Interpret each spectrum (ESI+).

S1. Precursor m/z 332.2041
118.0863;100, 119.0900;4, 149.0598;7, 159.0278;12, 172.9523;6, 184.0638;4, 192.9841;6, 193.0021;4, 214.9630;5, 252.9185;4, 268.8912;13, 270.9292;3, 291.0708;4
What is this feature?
Tentative composition C14H31NNaO6+. This ion alone may not settle the call. (p = 0.79). It comes off at 0.3 min.
Peak formulas, by exact mass: 118.0863 C5H12NO2+; 149.0598 C9H9O2+

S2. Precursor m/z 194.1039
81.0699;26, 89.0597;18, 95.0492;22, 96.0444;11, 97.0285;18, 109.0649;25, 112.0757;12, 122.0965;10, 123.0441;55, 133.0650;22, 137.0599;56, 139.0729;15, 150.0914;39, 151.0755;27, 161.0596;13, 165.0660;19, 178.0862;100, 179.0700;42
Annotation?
Low-mass fragments fit 151.0755 C9H11O2+, 150.0914 C9H12NO+, 137.0599 C8H9O2+, 123.0441 C7H7O2+, 122.0965 C8H12N+, 89.0597 C4H9O2+. It comes off at 0.5 min.

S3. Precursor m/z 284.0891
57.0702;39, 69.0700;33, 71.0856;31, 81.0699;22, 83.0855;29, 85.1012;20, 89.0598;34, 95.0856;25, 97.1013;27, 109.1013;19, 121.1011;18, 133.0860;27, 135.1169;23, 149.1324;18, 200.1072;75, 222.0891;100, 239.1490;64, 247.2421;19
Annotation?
Tentative composition C14H15NNaO4+. This ion alone may not settle the call. (p = 0.81). It comes off at 0.8 min.
Peak formulas, by exact mass: 57.0702 C4H9+; 69.0700 C5H9+; 71.0856 C5H11+; 81.0699 C6H9+; 83.0855 C6H11+; 95.0856 C7H11+; 109.1013 C8H13+; 200.1072 C13H14NO+; 222.0891 C13H13NNaO+

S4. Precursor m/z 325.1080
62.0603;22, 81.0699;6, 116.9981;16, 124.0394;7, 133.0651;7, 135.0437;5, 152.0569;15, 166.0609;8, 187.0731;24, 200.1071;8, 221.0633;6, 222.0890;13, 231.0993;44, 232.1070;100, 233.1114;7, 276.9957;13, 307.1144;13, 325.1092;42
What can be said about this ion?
Low-mass fragments fit 124.0394 C6H6NO2+, 81.0699 C6H9+, 62.0603 C2H8NO+. It comes off at 0.8 min.

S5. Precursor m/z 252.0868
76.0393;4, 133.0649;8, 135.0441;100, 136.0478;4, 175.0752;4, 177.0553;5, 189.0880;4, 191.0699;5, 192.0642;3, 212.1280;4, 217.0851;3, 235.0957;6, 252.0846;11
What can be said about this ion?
Tentative composition C12H14NO5+. (p = 0.81). It comes off at 1.3 min.
Peak formulas, by exact mass: 133.0649 C9H9O+; 135.0441 C8H7O2+; 175.0752 C11H11O2+; 177.0553 C10H9O3+; 191.0699 C11H11O3+; 252.0846 C12H14NO5+ precursor

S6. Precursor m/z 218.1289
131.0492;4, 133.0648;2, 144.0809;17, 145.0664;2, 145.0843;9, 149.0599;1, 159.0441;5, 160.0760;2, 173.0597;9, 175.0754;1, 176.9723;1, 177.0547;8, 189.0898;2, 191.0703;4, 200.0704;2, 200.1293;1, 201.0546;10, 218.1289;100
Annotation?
Low-mass fragments fit 144.0809 C10H10N+. It comes off at 1.6 min.

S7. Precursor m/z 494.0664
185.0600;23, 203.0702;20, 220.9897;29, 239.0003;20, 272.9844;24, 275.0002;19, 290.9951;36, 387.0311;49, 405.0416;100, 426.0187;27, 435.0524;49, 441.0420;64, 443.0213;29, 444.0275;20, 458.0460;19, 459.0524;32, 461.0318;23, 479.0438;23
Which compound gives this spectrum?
Mass differences fit 2 H2O to 458.0460. Formula candidates: C26H17NNaO6S+ 0.10. It comes off at 1.7 min.

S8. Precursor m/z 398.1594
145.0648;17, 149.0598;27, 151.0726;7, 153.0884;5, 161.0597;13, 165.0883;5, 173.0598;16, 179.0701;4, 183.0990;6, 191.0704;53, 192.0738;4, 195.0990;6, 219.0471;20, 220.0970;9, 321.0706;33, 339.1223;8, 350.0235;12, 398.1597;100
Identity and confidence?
Tentative composition C22H24NO6+. (p = 0.59). It comes off at 1.8 min.
Peak formulas, by exact mass: 145.0648 C10H9O+; 149.0598 C9H9O2+; 161.0597 C10H9O2+; 173.0598 C11H9O2+; 179.0701 C10H11O3+; 191.0704 C11H11O3+; 220.0970 C12H14NO3+; 339.1223 C20H19O5+; 398.1597 C22H24NO6+ precursor

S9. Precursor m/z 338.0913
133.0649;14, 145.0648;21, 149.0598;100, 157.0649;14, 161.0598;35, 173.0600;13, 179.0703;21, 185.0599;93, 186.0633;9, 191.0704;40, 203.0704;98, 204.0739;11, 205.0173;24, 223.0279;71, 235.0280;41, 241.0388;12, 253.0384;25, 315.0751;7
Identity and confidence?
Not annotated. It comes off at 2.1 min.

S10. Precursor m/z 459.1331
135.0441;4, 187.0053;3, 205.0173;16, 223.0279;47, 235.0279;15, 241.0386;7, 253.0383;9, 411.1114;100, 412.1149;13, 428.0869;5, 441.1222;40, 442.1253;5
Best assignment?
Mass differences fit H2O to 441.1222. Formula candidates: C21H23N4O6S+ 0.59. Top candidate: [M+H]+ of C21H22N4O6S. Under C21H23N4O6S+: assigned ions: 441.1222 C21H21N4O5S+, 411.1114 C20H19N4O4S+, 253.0383 C9H9N4O3S+, 241.0386 C8H9N4O3S+, 135.0441 C8H7O2+. It comes off at 2.1 min.

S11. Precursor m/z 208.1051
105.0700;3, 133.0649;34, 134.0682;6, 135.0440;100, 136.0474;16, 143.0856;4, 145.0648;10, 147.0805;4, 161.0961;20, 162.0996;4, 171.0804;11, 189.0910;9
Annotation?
The ion is C12H15O3+. What was isolated is the M+1 isotope of that ion. (p = 0.98). It comes off at 2.2 min.

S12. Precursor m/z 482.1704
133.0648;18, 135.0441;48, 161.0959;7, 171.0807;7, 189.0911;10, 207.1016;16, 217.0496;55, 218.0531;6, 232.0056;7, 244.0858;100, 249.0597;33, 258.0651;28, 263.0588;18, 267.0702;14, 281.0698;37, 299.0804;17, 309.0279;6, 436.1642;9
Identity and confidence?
No confident match or formula. It comes off at 2.2 min.

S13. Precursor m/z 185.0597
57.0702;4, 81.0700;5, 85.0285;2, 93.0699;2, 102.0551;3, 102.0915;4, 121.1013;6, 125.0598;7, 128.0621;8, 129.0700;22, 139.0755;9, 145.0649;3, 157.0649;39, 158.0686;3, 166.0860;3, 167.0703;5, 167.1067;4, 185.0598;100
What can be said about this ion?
Likely formula C12H8O2 ([M+H]+, ion C12H9O2+). (p = 0.74). It comes off at 2.3 min.
Peak formulas, by exact mass: 85.0285 C4H5O2+; 128.0621 C10H8+•; 129.0700 C10H9+; 157.0649 C11H9O+; 185.0598 C12H9O2+ precursor

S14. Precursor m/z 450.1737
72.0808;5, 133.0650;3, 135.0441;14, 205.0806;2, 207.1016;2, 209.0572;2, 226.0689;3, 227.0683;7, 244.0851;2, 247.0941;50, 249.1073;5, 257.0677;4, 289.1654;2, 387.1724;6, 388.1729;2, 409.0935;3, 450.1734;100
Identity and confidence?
Tentative composition C20H29NNaO9+. (p = 0.66). It comes off at 2.5 min.
Peak formulas, by exact mass: 72.0808 C4H10N+; 133.0650 C9H9O+; 135.0441 C8H7O2+; 207.1016 C12H15O3+; 226.0689 C8H13NNaO5+; 227.0683 C12H12NaO3+; 247.0941 C12H16NaO4+; 450.1734 C20H29NNaO9+ precursor

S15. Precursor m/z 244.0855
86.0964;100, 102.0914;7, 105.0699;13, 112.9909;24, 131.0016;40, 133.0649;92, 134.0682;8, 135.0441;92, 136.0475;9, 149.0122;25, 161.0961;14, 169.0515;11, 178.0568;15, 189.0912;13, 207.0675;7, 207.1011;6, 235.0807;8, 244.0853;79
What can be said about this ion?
Low-mass fragments fit 105.0699 C8H9+, 102.0914 C5H12NO+, 86.0964 C5H12N+. It comes off at 2.5 min.

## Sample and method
Species: Alternaria
MS platform: Q Exactive
Material: fungal culture extract
Extract: ethyl acetate
Time: 3 weeks
Method: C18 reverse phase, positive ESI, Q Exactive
Study: Chemical and Genetic Fungal Diversity
